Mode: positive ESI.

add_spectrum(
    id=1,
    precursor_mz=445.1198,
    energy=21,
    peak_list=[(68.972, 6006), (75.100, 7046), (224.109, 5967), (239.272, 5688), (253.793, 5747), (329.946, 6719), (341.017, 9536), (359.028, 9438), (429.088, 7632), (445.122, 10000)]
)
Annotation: Reads as siloxane background ion. This scan alone may not settle the call. Eluted at 29.6 min.

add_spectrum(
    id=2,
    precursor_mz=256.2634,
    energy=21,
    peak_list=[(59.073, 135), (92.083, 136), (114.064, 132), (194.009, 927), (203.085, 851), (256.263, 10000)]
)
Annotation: Best ion formula, uncertain: C16H34NO+. Eluted at 29.6 min.

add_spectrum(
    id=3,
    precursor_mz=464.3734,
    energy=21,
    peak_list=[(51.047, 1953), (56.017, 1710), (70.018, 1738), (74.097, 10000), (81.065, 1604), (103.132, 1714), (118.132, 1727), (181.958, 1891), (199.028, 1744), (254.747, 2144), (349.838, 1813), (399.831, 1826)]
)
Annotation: Best ion formula, uncertain: C28H50NO4+. Some main peaks are unassigned, so the spectrum may be mixed. Eluted at 29.6 min.

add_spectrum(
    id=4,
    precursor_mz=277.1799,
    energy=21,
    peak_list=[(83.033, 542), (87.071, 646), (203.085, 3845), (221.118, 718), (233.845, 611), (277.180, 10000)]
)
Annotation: Best ion formula, uncertain: C17H25O3+. This scan alone may not settle the call. Eluted at 29.6 min.

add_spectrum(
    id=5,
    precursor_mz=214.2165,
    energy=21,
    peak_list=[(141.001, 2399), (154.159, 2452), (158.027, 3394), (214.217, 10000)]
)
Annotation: Best ion formula, uncertain: C13H28NO+. Eluted at 29.6 min.

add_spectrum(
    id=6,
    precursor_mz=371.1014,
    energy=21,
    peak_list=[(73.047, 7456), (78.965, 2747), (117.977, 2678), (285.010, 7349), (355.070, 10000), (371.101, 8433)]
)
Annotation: Reads as siloxane background ion. This scan alone may not settle the call. Eluted at 29.6 min.

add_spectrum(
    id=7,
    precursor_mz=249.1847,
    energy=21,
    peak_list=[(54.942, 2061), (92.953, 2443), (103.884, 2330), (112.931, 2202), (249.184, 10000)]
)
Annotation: Best ion formula, uncertain: C16H25O2+. Eluted at 29.6 min.

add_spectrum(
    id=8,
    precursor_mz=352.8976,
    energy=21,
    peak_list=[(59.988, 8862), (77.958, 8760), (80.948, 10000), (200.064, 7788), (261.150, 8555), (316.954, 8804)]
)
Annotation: Reads as inorganic or metal-containing ion. Eluted at 29.6 min.

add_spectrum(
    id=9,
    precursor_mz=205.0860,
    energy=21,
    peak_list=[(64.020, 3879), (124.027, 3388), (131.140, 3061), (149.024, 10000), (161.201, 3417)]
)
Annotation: Best ion formula, uncertain: C12H13O3+. Eluted at 29.6 min.

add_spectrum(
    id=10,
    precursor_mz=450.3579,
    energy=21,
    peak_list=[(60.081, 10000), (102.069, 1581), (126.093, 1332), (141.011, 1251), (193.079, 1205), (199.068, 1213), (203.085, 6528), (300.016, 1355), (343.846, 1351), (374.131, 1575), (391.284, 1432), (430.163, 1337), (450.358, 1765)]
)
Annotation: Best ion formula, uncertain: C27H48NO4+. This scan alone may not settle the call. Eluted at 29.6 min.

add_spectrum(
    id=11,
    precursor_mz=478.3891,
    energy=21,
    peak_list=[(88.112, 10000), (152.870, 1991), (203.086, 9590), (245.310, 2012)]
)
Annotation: Best ion formula, uncertain: C29H52NO4+. Eluted at 29.6 min.

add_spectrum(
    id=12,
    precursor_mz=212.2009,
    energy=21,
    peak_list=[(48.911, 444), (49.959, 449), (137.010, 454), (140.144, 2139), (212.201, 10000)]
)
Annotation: Likely formula C13H25NO ([M+H]+, ion C13H26NO+). Eluted at 29.6 min.
Fragment ions: 140.144 C9H18N+ loss of C4H8O | 212.201 C13H26NO+ precursor

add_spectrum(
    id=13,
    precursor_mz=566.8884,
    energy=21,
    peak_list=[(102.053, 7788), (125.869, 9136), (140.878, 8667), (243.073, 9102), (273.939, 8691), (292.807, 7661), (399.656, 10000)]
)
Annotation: Reads as inorganic or metal-containing ion. Eluted at 29.6 min.

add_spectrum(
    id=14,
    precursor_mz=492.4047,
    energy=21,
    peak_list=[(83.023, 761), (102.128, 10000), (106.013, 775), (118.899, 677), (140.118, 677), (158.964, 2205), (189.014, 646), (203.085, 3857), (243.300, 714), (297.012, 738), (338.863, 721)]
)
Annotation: Best ion formula, uncertain: C30H54NO4+. This scan alone may not settle the call. Eluted at 29.7 min.
Fragment ions: 102.128 C6H16N+ | 106.013 C2H4NO4+

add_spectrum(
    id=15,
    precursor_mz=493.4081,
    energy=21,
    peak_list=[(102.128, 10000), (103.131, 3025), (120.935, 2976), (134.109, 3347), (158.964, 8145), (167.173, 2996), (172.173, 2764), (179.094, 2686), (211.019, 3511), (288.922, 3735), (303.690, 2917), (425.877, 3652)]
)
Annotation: Best ion formula, uncertain: C30H54NO4+. The selected precursor is its M+1 isotope peak. Eluted at 29.7 min.

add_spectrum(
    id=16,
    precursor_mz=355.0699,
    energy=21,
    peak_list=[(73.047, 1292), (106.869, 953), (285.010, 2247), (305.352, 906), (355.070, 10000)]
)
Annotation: Reads as siloxane background ion. This scan alone may not settle the call. Eluted at 29.7 min.

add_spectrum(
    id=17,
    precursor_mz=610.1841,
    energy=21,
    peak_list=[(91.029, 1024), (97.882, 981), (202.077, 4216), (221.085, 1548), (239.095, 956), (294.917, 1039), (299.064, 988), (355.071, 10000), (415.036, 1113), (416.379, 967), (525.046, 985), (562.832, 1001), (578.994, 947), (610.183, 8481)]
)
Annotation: Reads as siloxane background ion. This scan alone may not settle the call. Eluted at 29.7 min.

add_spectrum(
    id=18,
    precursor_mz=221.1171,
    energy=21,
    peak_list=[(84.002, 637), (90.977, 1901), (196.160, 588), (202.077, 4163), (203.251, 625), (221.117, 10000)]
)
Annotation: Best ion formula, uncertain: C13H17O3+. Possibly formed in the source. The spectrum may be mixed. Eluted at 29.7 min.

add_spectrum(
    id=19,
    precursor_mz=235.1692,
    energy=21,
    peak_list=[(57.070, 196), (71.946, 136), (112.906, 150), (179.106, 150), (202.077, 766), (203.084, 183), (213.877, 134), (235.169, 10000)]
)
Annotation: Best ion formula, uncertain: C15H23O2+. Eluted at 29.7 min.

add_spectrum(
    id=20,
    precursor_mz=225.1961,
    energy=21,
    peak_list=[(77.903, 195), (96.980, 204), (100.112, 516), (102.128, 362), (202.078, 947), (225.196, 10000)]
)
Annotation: Best ion formula, uncertain: C13H25N2O+. Eluted at 29.7 min.

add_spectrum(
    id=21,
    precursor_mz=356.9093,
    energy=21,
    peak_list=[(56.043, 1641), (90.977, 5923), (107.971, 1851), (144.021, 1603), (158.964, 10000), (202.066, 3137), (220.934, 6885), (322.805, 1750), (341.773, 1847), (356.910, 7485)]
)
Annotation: Reads as inorganic or metal-containing ion. Eluted at 29.7 min.

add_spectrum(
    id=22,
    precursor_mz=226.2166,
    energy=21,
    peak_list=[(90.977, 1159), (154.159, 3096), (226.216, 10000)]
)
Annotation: Best ion formula, uncertain: C14H28NO+. The spectrum may be mixed. Eluted at 29.7 min.
Fragment ions: 154.159 C10H20N+ loss of C4H8O | 226.216 C14H28NO+ precursor

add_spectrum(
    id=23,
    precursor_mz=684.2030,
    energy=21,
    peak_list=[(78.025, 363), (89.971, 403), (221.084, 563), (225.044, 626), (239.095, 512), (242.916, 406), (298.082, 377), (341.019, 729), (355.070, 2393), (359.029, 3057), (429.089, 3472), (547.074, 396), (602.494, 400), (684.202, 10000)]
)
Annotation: Reads as siloxane background ion. Eluted at 29.7 min.

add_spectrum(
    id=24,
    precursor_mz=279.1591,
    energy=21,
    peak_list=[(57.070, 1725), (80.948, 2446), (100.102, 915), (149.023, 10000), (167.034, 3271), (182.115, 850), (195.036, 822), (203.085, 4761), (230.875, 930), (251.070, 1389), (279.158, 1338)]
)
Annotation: Likely formula C16H22O4 ([M+H]+, ion C16H23O4+). Likely class: Benzene and substituted derivatives. This scan alone may not settle the call. Eluted at 29.7 min.
Fragment ions: 57.070 C4H9+ | 149.023 C8H5O3+ | 167.034 C8H7O4+ | 279.158 C16H23O4+ precursor
Possible structures for C16H22O4 [M+H]+ (probability): Octyl hydrogen phthalate, CCCCCCCCOC(=O)c1ccccc1C(=O)O 15% | Diisobutyl phthalate, CC(C)COC(=O)c1ccccc1C(=O)OCC(C)C 5% | Dibutyl phthalate, CCCCOC(=O)c1ccccc1C(=O)OCCCC 4% | none of these 76%

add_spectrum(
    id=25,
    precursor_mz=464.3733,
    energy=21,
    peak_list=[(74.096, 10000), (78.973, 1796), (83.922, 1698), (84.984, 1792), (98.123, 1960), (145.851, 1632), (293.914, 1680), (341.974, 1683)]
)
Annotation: Best ion formula, uncertain: C28H50NO4+. Some main peaks are unassigned, so the spectrum may be mixed. Eluted at 29.7 min.

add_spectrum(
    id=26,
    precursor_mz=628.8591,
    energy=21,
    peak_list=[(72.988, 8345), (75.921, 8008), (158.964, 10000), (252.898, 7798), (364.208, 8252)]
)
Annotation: Reads as inorganic or metal-containing ion. Eluted at 29.7 min.

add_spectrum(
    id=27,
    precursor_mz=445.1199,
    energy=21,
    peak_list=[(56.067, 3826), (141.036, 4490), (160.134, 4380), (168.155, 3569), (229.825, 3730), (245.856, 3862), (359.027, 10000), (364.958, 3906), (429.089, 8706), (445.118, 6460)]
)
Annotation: Reads as siloxane background ion. This scan alone may not settle the call. Eluted at 29.7 min.

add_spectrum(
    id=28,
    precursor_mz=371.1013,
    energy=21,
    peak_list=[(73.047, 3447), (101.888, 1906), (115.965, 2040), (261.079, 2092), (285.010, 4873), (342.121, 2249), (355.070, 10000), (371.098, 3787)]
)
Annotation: Reads as siloxane background ion. Eluted at 29.7 min.

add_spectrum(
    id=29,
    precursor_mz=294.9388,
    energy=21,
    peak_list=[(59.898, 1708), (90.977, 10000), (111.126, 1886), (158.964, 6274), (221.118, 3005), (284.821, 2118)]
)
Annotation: Reads as salt cluster ion (C4H4O8Na5+). Eluted at 29.7 min.

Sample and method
Species: Homo sapiens; human cytomegalovirus
Acquired on: Thermo Orbitrap Exploris 240
Sample: time: 72 hours post infection; treatment: HCMV infection with phosphonoacetic acid; strain: primary human foreskin fibroblasts (HFF); method: positive mode, reversed phase C18; material: cultured primary fibroblast cells; dose: 100 ug/mL
Project: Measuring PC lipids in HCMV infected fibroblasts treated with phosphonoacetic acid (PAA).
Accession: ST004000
